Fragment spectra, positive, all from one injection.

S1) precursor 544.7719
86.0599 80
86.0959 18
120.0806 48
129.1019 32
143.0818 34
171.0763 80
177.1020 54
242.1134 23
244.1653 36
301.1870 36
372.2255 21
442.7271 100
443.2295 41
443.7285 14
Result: Small ions: 171.0763 C7H11N2O3+, 120.0806 C8H10N+, 86.0959 C5H12N+, 86.0599 C4H8NO+. Eluted at 2.4 min.

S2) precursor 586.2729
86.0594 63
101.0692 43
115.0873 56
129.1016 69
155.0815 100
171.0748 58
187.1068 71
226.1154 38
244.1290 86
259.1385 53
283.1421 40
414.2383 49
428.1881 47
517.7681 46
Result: Small ions: 115.0873 C5H11N2O+, 86.0594 C4H8NO+. Eluted at 2.3 min.

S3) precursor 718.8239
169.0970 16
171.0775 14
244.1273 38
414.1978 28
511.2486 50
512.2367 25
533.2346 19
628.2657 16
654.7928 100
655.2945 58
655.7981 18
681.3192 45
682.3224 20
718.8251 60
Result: Unassigned. Eluted at 2.3 min.

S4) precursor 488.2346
84.0801 29 C5H10N+
86.0593 54 C4H8NO+
110.0717 42 C5H8N3+
129.1024 38 C6H13N2O+
143.0804 16
146.1311 17
155.0849 16 C12H11+
167.1244 21
171.0758 46 C7H11N2O3+
189.0841 28
205.0802 33
303.1381 16
318.1289 100 C12H20N3O7+
319.1387 55 C14H23O8+
Result: Best ion formula, uncertain: C20H34N5O9+. Estimated probability 0.56. Eluted at 2.2 min.
Chance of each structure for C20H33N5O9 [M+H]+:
  Ac-SDKP, CC(=O)NC(CO)C(=O)NC(CC(=O)O)C(=O)NC(CCCCN)C(=O)N1CCCC1C(=O)O 0.47
  other 0.53

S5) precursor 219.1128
91.0530 12
103.0554 7
105.0689 7 C8H9+
113.0349 20 C4H5N2O2+
118.0657 6 C8H8N+
120.0805 100 C8H10N+ (loss of C4H5NO2)
120.1060 3
123.0265 4
128.0585 12
146.0957 28 C10H12N+ (loss of C2H3NO2)
175.0692 3
178.0572 4
180.0815 3
191.1168 5 C11H15N2O+ (loss of CO)
Result: Likely formula C12H14N2O2 ([M+H]+, ion C12H15N2O2+). Likely class: Carboxylic acids and derivatives. A better scan would help confirm this. Estimated probability 0.92. Eluted at 2.6 min.
Chance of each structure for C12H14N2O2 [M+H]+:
  Cyclo(L-Phe-Ala), CC1NC(=O)C(Cc2ccccc2)NC1=O 0.47
  other 0.53

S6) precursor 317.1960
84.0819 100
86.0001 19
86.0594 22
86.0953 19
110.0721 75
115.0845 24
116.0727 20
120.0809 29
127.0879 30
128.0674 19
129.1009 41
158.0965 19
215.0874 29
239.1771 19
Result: Small ions: 158.0965 C11H12N+, 120.0809 C8H10N+, 86.0594 C4H8NO+. Eluted at 2.2 min.

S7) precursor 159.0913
78.9972 34
88.9919 8
90.0443 8
97.0031 8
102.0428 9
105.0729 8
107.9488 9
115.0532 47 C9H7+ (loss of CH4N2)
116.0555 21
117.0567 100 C8H7N+•
130.0642 79 C9H8N+ (loss of CH3N)
132.0447 8
132.0794 66
142.0639 26
Result: Tentatively 1,5-Naphthalenediamine, Nc1cccc2c(N)cccc12 (C10H10N2, [M+H]+). A better scan would help confirm this. Estimated probability 0.51. Eluted at 2.0 min.
Chance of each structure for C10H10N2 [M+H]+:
  1,5-Naphthalenediamine, Nc1cccc2c(N)cccc12 0.51
  2-methyl-8-quinolinamine, Cc1ccc2cccc(N)c2n1 0.09
  other 0.40

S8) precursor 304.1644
84.0819 18
86.0966 50 C5H12N+
120.0823 18
130.0632 36
132.0794 58
137.0585 23 C6H7N3O+•
143.1168 17
144.0764 22 C5H10N3O2+
146.0606 20 C9H8NO+
148.0588 13
159.0921 100 C10H11N2+
170.0613 22
188.0694 77
205.0968 15 C11H13N2O2+ (loss of C5H9NO)
Result: [M+H]+ of C16H21N3O3; a weak lead is Val-trp, CC(C)C(N)C(=O)NC(Cc1c[nH]c2ccccc12)C(=O)O or something close to it. Likely class: Carboxylic acids and derivatives. A better scan would help confirm this. Estimated probability 0.57. Eluted at 2.5 min.
Chance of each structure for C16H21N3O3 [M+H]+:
  Val-trp, CC(C)C(N)C(=O)NC(Cc1c[nH]c2ccccc12)C(=O)O 0.57
  2-(2-aminopentanoylamino)-3-(1H-indol-3-yl)propanoic acid, CCCC(N)C(=O)NC(Cc1c[nH]c2ccccc12)C(=O)O 0.06
  tryptophylvaline, CC(C)C(NC(=O)C(N)Cc1c[nH]c2ccccc12)C(=O)O 0.03
  other 0.34

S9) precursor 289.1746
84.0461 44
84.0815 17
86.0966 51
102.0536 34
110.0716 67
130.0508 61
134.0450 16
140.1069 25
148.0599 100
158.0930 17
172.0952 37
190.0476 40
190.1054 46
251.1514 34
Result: Best ion formula, uncertain: C13H25N2O5+. Eluted at 2.5 min.

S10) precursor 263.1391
84.0436 30 C4H6NO+
84.0810 100 C5H10N+
86.0970 68 C5H12N+
91.0543 39 C7H7+
110.0705 54
112.0881 22
114.0557 19 C5H8NO2+
120.0806 81 C8H10N+
129.1009 40
136.0746 18
159.0916 17 C10H11N2+
175.0892 29
175.1175 19
203.0789 24
Result: Likely formula C14H18N2O3 ([M+H]+, ion C14H19N2O3+). Estimated probability 0.79. Eluted at 2.3 min.

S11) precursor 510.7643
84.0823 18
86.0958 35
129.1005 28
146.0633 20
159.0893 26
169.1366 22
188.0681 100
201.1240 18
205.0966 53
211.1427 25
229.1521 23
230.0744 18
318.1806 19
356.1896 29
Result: Small ions: 86.0958 C5H12N+. Eluted at 2.7 min.

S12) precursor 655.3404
86.0608 27 C4H8NO+
127.0865 17 C6H11N2O+
143.0809 15 C6H11N2O2+
155.0817 29 C7H11N2O2+
171.0766 35 C7H11N2O3+
189.0868 23 C7H13N2O4+
226.1188 17 C10H16N3O3+
311.1705 21
315.1641 29
339.1647 22
357.1758 30
396.1863 16
485.2350 100 C20H33N6O8+
486.2372 20
Result: Best ion formula, uncertain: C28H47N8O10+. Estimated probability 0.55. Eluted at 2.4 min.

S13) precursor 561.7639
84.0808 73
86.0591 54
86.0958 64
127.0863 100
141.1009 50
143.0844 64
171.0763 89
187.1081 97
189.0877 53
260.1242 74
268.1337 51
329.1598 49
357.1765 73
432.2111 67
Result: Small ions: 171.0763 C7H11N2O3+, 86.0958 C5H12N+, 86.0591 C4H8NO+, 84.0808 C5H10N+. Eluted at 2.3 min.

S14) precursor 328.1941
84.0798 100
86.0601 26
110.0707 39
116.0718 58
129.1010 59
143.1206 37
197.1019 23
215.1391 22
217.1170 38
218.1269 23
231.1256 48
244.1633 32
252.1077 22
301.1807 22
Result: Small ions: 110.0707 C5H8N3+, 86.0601 C4H8NO+, 84.0798 C5H10N+. Eluted at 2.2 min.

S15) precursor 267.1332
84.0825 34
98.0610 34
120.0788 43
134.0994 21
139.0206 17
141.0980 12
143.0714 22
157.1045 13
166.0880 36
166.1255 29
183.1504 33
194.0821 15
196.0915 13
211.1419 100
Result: Best ion formula, uncertain: C13H19N2O4+. A better scan would help confirm this. Much of the strong signal is not assigned to this ion. Eluted at 2.0 min.

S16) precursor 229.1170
84.0444 81 C4H6NO+
86.0961 100 C5H12N+
98.0481 11
105.9365 13
116.0705 76 C5H10NO2+
118.0853 16 C5H12NO2+
118.9426 9
138.0920 26 C8H12NO+ (loss of C2H5NO3)
141.0140 14
141.1015 27 C7H13N2O+ (loss of C3H4O3)
145.9304 10
156.0308 10
183.1098 15
197.9947 9
Result: Best ion formula, uncertain: C10H17N2O4+. A better scan would help confirm this. Estimated probability 0.84. Eluted at 2.1 min.

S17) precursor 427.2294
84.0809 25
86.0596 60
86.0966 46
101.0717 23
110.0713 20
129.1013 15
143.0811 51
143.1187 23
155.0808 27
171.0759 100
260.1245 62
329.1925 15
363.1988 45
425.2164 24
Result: Small ions: 171.0759 C7H11N2O3+, 143.1187 C7H15N2O+, 143.0811 C6H11N2O2+, 101.0717 C4H9N2O+, 86.0966 C5H12N+, 86.0596 C4H8NO+, 84.0809 C5H10N+. Eluted at 2.3 min.

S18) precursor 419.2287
86.0960 35 C5H12N+
102.0557 18 C4H8NO2+
112.0841 12
120.0800 21 C8H10N+
127.0862 80 C6H11N2O+
129.1032 34 C6H13N2O+
155.0806 83 C7H11N2O2+
166.0836 12
211.1526 12
263.1380 100 C14H19N2O3+
274.1209 16 C16H18O4+•
320.1576 12
321.1657 12
366.1663 17
Result: Best ion formula, uncertain: C21H31N4O5+. Estimated probability 0.57. Eluted at 2.6 min.

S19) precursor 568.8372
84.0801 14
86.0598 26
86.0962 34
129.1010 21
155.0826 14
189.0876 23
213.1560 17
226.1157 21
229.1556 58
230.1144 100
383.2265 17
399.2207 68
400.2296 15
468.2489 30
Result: Small ions: 86.0962 C5H12N+, 86.0598 C4H8NO+, 84.0801 C5H10N+. Eluted at 2.6 min.

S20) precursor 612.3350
86.0604 21 C4H8NO+
86.0958 21 C5H12N+
143.1195 18
155.0815 36 C7H11N2O2+
169.1340 46 C9H17N2O+
171.0768 40 C7H11N2O3+
197.1289 24 C10H17N2O2+
268.1295 21
272.1612 62
329.1824 19
339.2036 32 C16H27N4O4+
367.1989 24
442.2298 100 C19H32N5O7+
443.2321 21
Result: Best ion formula, uncertain: C27H46N7O9+. Estimated probability 0.60. Eluted at 2.4 min.

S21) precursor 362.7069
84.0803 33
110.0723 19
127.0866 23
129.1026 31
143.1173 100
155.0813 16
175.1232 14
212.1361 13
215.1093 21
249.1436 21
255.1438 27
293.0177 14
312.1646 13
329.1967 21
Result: Small ions: 129.1026 C6H13N2O+, 84.0803 C5H10N+. Eluted at 2.2 min.

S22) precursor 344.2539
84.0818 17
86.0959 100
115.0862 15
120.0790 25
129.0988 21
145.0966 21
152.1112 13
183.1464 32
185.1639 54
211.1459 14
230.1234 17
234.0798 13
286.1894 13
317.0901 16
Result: Best ion formula, uncertain: C17H34N3O4+. Eluted at 2.6 min.

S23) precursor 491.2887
86.0964 35 C5H12N+
120.0816 44 C8H10N+
129.0997 26
136.0737 36
155.0827 34
165.0591 24
166.0879 27
171.0792 19 C10H9N3+•
201.1244 19 C9H17N2O3+
205.0962 22 C11H13N2O2+
229.1564 100 C14H19N3+•
263.1328 20
264.1435 20 C11H22NO6+
321.1504 20
Result: Best ion formula, uncertain: C25H39N4O6+. A better scan would help confirm this. Estimated probability 0.80. Eluted at 2.6 min.
Chance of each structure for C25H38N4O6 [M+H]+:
  tyrosyl-l-valyl-l-prolyl-l-leucine, CC(C)CC(NC(=O)C1CCCN1C(=O)C(NC(=O)C(N)Cc1ccc(O)cc1)C(C)C)C(=O)O 0.16
  other 0.84

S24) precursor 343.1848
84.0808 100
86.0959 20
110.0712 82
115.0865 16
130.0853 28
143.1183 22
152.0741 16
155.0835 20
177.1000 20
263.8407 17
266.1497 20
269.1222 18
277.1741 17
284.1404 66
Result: Small ions: 143.1183 C7H15N2O+, 115.0865 C5H11N2O+, 86.0959 C5H12N+, 84.0808 C5H10N+. Eluted at 2.2 min.

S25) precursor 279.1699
84.0812 3
86.0070 3
86.0960 27 C5H12N+
91.0539 6 C7H7+
97.0635 4
103.0540 6 C8H7+
107.0505 8
120.0809 100 C8H10N+
121.0780 3
122.0918 3
136.0762 21 C8H10NO+
166.0890 5
171.1153 3
233.1277 2
Result: [M+H]+ of C15H22N2O3; probably H-Ile-Phe, CCC(C)C(N)C(=O)NC(Cc1ccccc1)C(=O)O or a near isomer. Likely class: Carboxylic acids and derivatives. Estimated probability 0.79. Eluted at 2.6 min.
Chance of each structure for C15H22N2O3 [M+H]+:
  H-Leu-Phe-OH, CC(C)CC(N)C(=O)NC(Cc1ccccc1)C(=O)O 0.30
  H-Ile-Phe, CCC(C)C(N)C(=O)NC(Cc1ccccc1)C(=O)O 0.12
  other 0.58

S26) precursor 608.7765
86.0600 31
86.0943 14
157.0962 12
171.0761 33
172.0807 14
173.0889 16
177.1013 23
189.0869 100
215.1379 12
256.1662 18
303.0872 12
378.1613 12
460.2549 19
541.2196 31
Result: Small ions: 171.0761 C7H11N2O3+, 86.0600 C4H8NO+. Eluted at 2.5 min.

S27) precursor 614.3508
86.0600 36 C4H8NO+
86.0967 18 C5H12N+
129.1020 42 C6H13N2O+
157.0979 29 C7H13N2O2+
171.0771 21 C7H11N2O3+
189.0872 100
197.1645 27 C11H21N2O+
225.1603 24 C12H21N2O2+
228.1333 17 C10H18N3O3+
256.1656 18 C12H22N3O3+
313.1866 37
327.2047 29
398.2760 32
426.2707 14
Result: Likely formula C27H47N7O9 ([M+H]+, ion C27H48N7O9+). Estimated probability 0.86. Eluted at 2.5 min.

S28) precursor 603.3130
86.0955 35 C5H12N+
116.0709 29 C5H10NO2+
120.0807 28 C8H10N+
143.1185 39 C7H15N2O+
155.0771 28
171.0779 49
173.0905 40
185.0915 28 C8H13N2O3+
229.1541 43 C11H21N2O3+
263.1390 100 C14H19N2O3+
286.1442 28 C17H20NO3+
313.1942 30 C24H25+
320.1608 90 C16H22N3O4+
433.2085 95 C21H29N4O6+
Result: Likely formula C29H42N6O8 ([M+H]+, ion C29H43N6O8+). Likely class: Carboxylic acids and derivatives. A better scan would help confirm this. Estimated probability 0.92. Eluted at 2.6 min.

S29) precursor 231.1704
84.0433 57
84.0798 12 C5H10N+
84.9596 11
86.0963 100 C5H12N+
113.9671 9
114.0316 8
116.0702 61 C5H10NO2+
132.0812 13 C9H10N+ (loss of C2H13NO3)
140.0807 9
148.1154 8
149.1059 8
154.0972 8
181.0988 11
198.0983 10
Result: Likely formula C11H22N2O3 ([M+H]+, ion C11H23N2O3+). Likely class: Carboxylic acids and derivatives. Estimated probability 0.70. Eluted at 2.2 min.

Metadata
Instrument: maXis
Method: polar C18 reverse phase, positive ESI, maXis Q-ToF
Time: 72 h anaerobic incubation
Medium: fecal culture medium with bile salts
Strain: Lactobacillus gasseri EX336960VC15
Extract: methanol
Run type: medium control
Study: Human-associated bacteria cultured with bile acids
